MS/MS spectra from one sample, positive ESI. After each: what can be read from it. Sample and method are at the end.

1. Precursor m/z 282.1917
**strong** 59.049 [C3H7O+] 89.060 [C4H9O2+] 117.055 [C5H9O3+] 60.053
**medium** 90.063 118.058 103.039 [C4H7O3+] 136.063 101.060 [C5H9O2+] 104.043 87.044 [C4H7O2+] 103.076 [C5H11O2+] 158.098
**weak** 236.129
Result: Best ion formula, uncertain: C12H28NO6+. RT = 480 s

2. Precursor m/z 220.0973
**strong** 149.024 [C8H5O3+ (C4H9N lost)]
**medium** 119.086 [C9H11+] 119.050 [C8H7O+] 178.123 58.065 [C3H8N+]
**weak** 163.039 [C9H7O3+ (C3H7N lost)]
Result: Best ion formula, uncertain: C12H14NO3+. This spectrum alone may not be enough to confirm it. RT = 570 s

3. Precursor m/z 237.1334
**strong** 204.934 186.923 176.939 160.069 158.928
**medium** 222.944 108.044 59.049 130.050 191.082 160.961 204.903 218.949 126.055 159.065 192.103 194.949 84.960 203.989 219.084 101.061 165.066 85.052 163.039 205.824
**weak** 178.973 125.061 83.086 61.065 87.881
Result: By mass alone: 165.066 C8H9N2O2+, 126.055 C6H8NO2+, 108.044 C6H6NO+, 59.049 C3H7O+. No confident formula. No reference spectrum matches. RT = 267 s

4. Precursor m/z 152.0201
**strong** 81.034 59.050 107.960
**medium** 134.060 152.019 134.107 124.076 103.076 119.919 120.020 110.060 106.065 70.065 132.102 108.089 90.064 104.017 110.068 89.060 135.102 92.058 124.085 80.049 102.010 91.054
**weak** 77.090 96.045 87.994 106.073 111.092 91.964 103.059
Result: Best ion formula, uncertain: C4H10NOS2+. A better scan would help confirm this. RT = 526 s

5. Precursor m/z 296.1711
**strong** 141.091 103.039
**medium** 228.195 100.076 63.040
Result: Tentative formulas, best first: C12H26NO7+ (79% of fragment height). If C12H26NO7+: peaks explained: 141.091 C8H13O2+, 103.039 C4H7O3+. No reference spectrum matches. RT = 364 s

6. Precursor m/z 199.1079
**strong** 100.076 [C5H10NO+ (C4H5NO2 lost)] 74.097 [C4H12N+]
**medium** 69.070 [C5H9+] 111.117 [C8H15+ (CN2O3 lost)] 83.086 [C6H11+]
**weak** 139.076 [C8H11O2+ (CH4N2O lost)] 153.091 135.081
Result: Best ion formula, uncertain: C9H15N2O3+. This spectrum alone may not be enough to confirm it. RT = 441 s

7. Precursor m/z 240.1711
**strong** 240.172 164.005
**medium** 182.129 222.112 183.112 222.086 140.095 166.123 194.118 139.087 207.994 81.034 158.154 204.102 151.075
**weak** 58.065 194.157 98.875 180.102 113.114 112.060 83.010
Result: By mass alone: 166.123 C10H16NO+, 158.154 C9H20NO+, 139.087 C7H11N2O+, 81.034 C5H5O+, 58.065 C3H8N+. No confident formula. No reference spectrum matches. RT = 546 s

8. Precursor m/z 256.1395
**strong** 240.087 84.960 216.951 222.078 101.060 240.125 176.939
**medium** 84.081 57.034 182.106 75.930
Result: No confident formula. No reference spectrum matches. RT = 215 s

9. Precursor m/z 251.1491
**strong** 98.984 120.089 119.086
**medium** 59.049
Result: By mass alone: 59.049 C3H7O+. No confident formula. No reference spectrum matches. RT = 611 s

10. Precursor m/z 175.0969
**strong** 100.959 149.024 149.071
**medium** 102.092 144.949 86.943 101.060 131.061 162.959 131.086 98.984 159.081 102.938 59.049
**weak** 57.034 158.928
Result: By mass alone: 131.061 C8H7N2+, 102.092 C5H12NO+, 101.060 C5H9O2+, 59.049 C3H7O+. No confident formula. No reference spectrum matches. RT = 371 s

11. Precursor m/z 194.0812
**strong** 135.044 [C8H7O2+ (C2H5NO lost)] 84.960 58.065 [C3H8N+]
**medium** 194.081 [C10H12NO3+ precursor] 129.981 130.087 147.992 102.970 107.050 [C7H7O+ (C3H5NO2 lost)]
**weak** 176.071 [C10H10NO2+ (H2O lost)]
Result: Best ion formula, uncertain: C10H12NO3+. A better scan would help confirm this. RT = 261 s

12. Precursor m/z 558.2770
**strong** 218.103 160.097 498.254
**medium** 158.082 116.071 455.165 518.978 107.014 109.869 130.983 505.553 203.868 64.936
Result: By mass alone: 160.097 C7H14NO3+, 158.082 C7H12NO3+, 116.071 C5H10NO2+. No confident formula. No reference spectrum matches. RT = 351 s

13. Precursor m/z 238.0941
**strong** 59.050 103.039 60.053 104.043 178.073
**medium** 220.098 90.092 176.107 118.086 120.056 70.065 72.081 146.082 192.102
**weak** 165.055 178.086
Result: Losses from the precursor: C2H4O2 to 178.073. By mass alone: 146.082 C6H12NO3+, 120.056 C6H6N3+, 118.086 C5H12NO2+, 103.039 C4H7O3+, 90.092 C4H12NO+, 72.081 C4H10N+, 70.065 C4H8N+, 59.050 C3H7O+. No confident formula. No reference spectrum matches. RT = 450 s

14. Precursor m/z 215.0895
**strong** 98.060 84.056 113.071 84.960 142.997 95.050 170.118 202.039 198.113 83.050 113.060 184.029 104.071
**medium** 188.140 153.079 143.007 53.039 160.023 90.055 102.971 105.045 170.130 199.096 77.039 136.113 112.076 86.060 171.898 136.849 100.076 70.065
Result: By mass alone: 113.071 C5H9N2O+, 112.076 C6H10NO+, 105.045 C6H5N2+, 104.071 C4H10NO2+, 98.060 C5H8NO+, 90.055 C3H8NO2+, 86.060 C4H8NO+, 84.056 C3H6N3+, 77.039 C6H5+, 70.065 C4H8N+, 53.039 C4H5+. No confident formula. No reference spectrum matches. RT = 367 s

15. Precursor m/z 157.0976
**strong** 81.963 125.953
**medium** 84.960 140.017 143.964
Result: Ion formula C7H13N2O2+; adduct and structure open. Much of the strong signal is not assigned to this ion. RT = 349 s

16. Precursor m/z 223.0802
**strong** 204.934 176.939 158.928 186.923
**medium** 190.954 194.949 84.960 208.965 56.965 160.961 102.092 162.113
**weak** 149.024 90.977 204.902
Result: Reads as inorganic or metal-containing ion. RT = 185 s

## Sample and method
Acquired on: Q Exactive
Study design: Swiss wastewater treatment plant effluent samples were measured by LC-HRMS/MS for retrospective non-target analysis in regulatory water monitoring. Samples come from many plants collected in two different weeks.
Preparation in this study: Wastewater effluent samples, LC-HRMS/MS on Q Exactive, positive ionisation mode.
Method: positive mode LC-MS/MS Q Exactive
Material: wastewater effluent
Project: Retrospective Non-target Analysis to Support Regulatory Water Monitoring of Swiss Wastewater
